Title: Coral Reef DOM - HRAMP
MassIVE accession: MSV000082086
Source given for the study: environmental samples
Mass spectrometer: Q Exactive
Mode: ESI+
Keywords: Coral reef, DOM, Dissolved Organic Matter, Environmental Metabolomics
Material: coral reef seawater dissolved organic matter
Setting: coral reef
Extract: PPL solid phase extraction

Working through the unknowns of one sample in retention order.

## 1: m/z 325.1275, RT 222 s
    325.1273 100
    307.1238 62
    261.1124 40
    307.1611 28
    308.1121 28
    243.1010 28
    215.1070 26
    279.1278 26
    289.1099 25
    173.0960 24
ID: Unknown.

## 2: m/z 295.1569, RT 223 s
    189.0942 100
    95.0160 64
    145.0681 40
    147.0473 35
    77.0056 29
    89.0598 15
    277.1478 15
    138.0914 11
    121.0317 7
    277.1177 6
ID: Small ions: 138.0914 C8H12NO+, 89.0598 C4H9O2+. Commonly read as 89.0598 (polyethylene glycol unit), though other structures fit.

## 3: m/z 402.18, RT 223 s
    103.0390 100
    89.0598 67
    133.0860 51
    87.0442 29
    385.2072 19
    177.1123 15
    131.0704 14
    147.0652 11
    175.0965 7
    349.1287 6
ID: Small ions: 147.0652 C6H11O4+, 133.0860 C6H13O3+, 131.0704 C6H11O3+, 103.0390 C4H7O3+, 89.0598 C4H9O2+, 87.0442 C4H7O2+. Commonly read as 133.0860 (polyethylene glycol unit), 89.0598 (polyethylene glycol unit), though other structures fit.

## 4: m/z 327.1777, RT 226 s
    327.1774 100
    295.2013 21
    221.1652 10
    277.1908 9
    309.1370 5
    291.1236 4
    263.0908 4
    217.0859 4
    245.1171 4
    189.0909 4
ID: No confident match or formula.

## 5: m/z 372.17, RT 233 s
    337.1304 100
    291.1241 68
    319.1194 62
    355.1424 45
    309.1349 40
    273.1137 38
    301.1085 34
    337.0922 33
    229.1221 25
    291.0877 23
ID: Reads as metal adduct ion.

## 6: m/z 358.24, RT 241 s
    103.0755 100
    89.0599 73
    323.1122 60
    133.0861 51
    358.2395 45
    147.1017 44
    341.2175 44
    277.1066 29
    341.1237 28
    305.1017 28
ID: Small ions: 147.1017 C7H15O3+, 133.0861 C6H13O3+, 103.0755 C5H11O2+, 89.0599 C4H9O2+. Commonly read as 133.0861 (polyethylene glycol unit), 89.0599 (polyethylene glycol unit), though other structures fit.

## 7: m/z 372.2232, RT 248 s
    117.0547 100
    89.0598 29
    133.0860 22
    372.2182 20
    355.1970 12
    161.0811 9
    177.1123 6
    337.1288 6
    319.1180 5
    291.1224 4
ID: Small ions: 161.0811 C7H13O4+, 133.0860 C6H13O3+, 117.0547 C5H9O3+, 89.0598 C4H9O2+. Commonly read as 133.0860 (polyethylene glycol unit), 89.0598 (polyethylene glycol unit), though other structures fit.

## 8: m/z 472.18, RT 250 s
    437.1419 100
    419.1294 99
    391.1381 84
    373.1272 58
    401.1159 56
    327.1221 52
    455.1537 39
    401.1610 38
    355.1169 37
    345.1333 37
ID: Not annotated.
